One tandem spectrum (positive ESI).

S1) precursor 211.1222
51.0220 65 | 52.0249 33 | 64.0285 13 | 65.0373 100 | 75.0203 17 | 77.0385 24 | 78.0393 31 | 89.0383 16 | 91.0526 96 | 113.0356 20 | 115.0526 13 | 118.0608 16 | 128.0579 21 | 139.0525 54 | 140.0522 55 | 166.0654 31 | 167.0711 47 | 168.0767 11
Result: Likely formula C14H14N2 ([M+H]+, ion C14H15N2+). Estimated probability 0.89. Eluted at 1.9 min.
Assigned peaks: 166.0654 C12H8N+; 139.0525 C11H7+; 115.0526 C9H7+; 91.0526 C7H7+; 89.0383 C7H5+; 77.0385 C6H5+; 65.0373 C5H5+; 51.0220 C4H3+

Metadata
Source: Antarctic bacteria
Acquired on: Agilent QTOF
Medium: IMA
Treatment: lipopolysaccharide (LPS)
Study: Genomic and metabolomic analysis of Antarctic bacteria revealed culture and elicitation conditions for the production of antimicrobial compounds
